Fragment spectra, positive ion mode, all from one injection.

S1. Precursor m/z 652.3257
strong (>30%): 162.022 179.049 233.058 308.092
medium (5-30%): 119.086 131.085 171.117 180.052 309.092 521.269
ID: C32H50N3O9S+; most likely C32H49N3O9S as [M+H]+. No structure assigned. Likely class: Carboxylic acids and derivatives. Estimated probability 0.85. Elutes at 5.3 min.
Structure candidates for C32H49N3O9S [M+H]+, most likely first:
  11% CCC=CCC=CCC(O)C(C=CC=CC=CCCCCCC(=O)O)SCC(NC(=O)CCC(N)C(=O)O)C(=O)NCC(=O)O (in silico)
  8% CCCCCCCc1ccc(CC=CC(SCC(NC(=O)CCC(N)C(=O)O)C(=O)NCC(=O)O)C(O)CCCC(=O)O)cc1
  4% CCC=CCC(=O)CC(C=CCC=CCC=CCCCCCC(=O)O)SCC(NC(=O)CCC(N)C(=O)O)C(=O)NCC(=O)O
  3% CCC=CCC=CC(CC(=O)CC=CCC=CCCCCCC(=O)O)SCC(NC(=O)CCC(N)C(=O)O)C(=O)NCC(=O)O
  74% not listed
Assigned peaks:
  119.086 C9H11+
  131.085 C10H11+
  162.022 C5H8NO3S+
  171.117 C13H15+
  179.049 C5H11N2O3S+
  521.269 C27H41N2O6S+

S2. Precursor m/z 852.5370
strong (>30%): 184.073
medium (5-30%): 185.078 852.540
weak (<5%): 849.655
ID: Likely the lipid PC 38:7;O3 (C46H78NO11P, [M+H]+). Estimated probability 0.76. Elutes at 8.4 min.
Assigned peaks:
  184.073 C5H15NO4P+
  852.540 precursor

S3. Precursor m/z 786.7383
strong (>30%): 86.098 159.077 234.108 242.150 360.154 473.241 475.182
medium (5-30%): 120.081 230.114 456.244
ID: Fragments with one fitting formula: 159.077 C6H11N2O3+, 120.081 C8H10N+. Elutes at 4.5 min.

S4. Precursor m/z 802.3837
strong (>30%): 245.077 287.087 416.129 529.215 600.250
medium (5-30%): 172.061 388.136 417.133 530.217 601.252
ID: Fragments with one fitting formula: 172.061 C7H10NO4+. Elutes at 4.4 min.

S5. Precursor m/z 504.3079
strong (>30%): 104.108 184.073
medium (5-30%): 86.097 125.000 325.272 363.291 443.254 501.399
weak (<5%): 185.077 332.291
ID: Best ion formula, uncertain: C25H47NO7P+. Likely class: Glycerophospholipids. Estimated probability 0.74. Elutes at 6.5 min.
Assigned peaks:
  86.097 C5H12N+
  104.108 C5H14NO+
  125.000 C2H6O4P+
  184.073 C5H15NO4P+
  363.291 C23H39O3+

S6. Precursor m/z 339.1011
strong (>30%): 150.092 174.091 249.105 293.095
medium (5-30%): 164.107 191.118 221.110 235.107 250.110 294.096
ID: Best ion formula, uncertain: C15H19N2O5S+. Estimated probability 0.67. Elutes at 4.3 min.
Assigned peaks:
  150.092 C9H12NO+
  164.107 C10H14NO+
  174.091 C11H12NO+
  191.118 C11H15N2O+
  221.110 C12H17N2S+
  293.095 C14H17N2O3S+ loss of CH2O2

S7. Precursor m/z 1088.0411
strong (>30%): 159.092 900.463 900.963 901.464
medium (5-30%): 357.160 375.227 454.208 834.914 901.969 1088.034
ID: Fragments with one fitting formula: 159.092 C10H11N2+. Elutes at 4.4 min.

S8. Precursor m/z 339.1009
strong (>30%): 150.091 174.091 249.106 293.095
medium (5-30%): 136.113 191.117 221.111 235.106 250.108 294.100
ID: Best ion formula, uncertain: C15H19N2O5S+. Estimated probability 0.67. Elutes at 4.7 min.
Assigned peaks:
  136.113 C9H14N+
  150.091 C9H12NO+
  174.091 C11H12NO+
  221.111 C12H17N2S+
  249.106 C13H17N2OS+ loss of C2H2O4

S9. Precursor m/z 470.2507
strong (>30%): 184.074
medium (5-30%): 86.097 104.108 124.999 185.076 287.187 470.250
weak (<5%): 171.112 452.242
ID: A weak lead: LPC 12:1;O2, C20H40NO9P, [M+H]+. Estimated probability 0.55. Elutes at 4.5 min.
Assigned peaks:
  86.097 C5H12N+
  104.108 C5H14NO+
  184.074 C5H15NO4P+
  287.187 C15H27O5+
  452.242 C20H39NO8P+ loss of H2O
  470.250 precursor

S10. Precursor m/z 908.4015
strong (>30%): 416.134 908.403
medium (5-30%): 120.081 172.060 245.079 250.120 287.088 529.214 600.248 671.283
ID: Fragments with one fitting formula: 120.081 C8H10N+. Elutes at 4.4 min.

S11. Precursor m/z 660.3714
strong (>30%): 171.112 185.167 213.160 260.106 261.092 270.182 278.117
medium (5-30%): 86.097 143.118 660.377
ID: Fragments with one fitting formula: 143.118 C7H15N2O+, 86.097 C5H12N+. Elutes at 4.2 min.

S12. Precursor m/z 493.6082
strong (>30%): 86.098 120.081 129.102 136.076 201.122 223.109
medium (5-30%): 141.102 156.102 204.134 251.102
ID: Fragments with one fitting formula: 136.076 C8H10NO+, 129.102 C6H13N2O+, 120.081 C8H10N+. Elutes at 4.2 min.

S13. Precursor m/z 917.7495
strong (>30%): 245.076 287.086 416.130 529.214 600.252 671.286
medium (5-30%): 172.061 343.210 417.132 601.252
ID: Fragments with one fitting formula: 172.061 C7H10NO4+. Elutes at 4.4 min.

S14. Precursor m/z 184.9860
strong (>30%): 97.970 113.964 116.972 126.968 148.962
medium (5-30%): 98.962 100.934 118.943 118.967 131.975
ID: Reads as inorganic or metal-containing ion. Estimated probability 0.80. Elutes at 12.7 min.

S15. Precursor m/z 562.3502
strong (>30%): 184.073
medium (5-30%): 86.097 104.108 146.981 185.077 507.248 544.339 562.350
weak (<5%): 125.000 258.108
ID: Likely the lipid PC 20:2 (C28H52NO8P, [M+H]+). Estimated probability 0.80. Elutes at 6.4 min.
Assigned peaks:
  86.097 C5H12N+
  104.108 C5H14NO+
  125.000 C2H6O4P+
  184.073 C5H15NO4P+
  562.350 precursor

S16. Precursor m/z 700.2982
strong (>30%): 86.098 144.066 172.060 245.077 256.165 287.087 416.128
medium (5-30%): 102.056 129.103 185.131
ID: Fragments with one fitting formula: 144.066 C6H10NO3+, 129.103 C6H13N2O+, 102.056 C4H8NO2+. Elutes at 4.3 min.

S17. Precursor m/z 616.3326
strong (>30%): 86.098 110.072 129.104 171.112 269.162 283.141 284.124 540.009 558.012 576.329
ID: Fragments with one fitting formula: 110.072 C5H8N3+. Elutes at 4.3 min.

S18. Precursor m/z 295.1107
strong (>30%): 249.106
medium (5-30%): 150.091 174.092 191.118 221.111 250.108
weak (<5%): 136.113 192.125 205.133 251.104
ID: Mass differences fit CH2O2 to 249.106. Candidate ion formulas, none certain: C14H19N2O3S+ (score 0.45, explains 47%). Elutes at 5.0 min.

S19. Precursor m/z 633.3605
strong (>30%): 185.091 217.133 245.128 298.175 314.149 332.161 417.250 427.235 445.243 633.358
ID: Unknown. Elutes at 4.3 min.

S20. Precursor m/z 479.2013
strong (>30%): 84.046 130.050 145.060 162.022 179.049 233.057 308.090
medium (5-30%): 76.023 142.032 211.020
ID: Fragments with one fitting formula: 130.050 C5H8NO3+. Elutes at 4.7 min.

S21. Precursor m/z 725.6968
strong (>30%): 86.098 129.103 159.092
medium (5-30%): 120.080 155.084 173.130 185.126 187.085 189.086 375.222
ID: Fragments with one fitting formula: 159.092 C10H11N2+, 129.103 C6H13N2O+. Elutes at 4.3 min.

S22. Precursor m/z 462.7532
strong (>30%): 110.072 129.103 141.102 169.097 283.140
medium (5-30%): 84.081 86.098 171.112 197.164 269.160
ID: Fragments with one fitting formula: 129.103 C6H13N2O+, 84.081 C5H10N+. Elutes at 4.3 min.

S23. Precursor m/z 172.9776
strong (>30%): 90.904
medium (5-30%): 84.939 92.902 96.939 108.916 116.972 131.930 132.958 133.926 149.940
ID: Reads as inorganic or metal-containing ion. Estimated probability 0.80. Elutes at 12.6 min.

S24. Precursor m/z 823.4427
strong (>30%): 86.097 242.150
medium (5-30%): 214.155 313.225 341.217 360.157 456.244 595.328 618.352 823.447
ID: Not annotated. Elutes at 4.6 min.

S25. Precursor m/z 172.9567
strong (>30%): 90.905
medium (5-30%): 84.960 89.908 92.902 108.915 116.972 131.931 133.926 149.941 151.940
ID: Reads as inorganic or metal-containing ion. Estimated probability 0.80. Elutes at 12.6 min.

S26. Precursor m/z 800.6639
strong (>30%): 264.269
medium (5-30%): 184.072 252.268 265.271 282.279 590.585 602.586 603.595 620.595 782.652
ID: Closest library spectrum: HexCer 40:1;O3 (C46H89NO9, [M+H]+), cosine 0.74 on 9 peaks; too weak to name it. Elutes at 8.3 min.

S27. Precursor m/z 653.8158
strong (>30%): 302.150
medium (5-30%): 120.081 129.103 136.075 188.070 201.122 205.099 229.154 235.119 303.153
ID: Fragments with one fitting formula: 120.081 C8H10N+. Elutes at 4.2 min.

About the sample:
Organism: Kyphosus hawaiiensis
Acquired on: maXis
Preparation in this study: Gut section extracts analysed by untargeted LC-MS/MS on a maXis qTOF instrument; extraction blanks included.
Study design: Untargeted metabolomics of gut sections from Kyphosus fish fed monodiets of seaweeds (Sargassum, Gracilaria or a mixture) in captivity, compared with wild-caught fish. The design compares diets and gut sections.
Sample: material: pyloric caeca; setting: farmed; treatment: Sargassum diet
Study: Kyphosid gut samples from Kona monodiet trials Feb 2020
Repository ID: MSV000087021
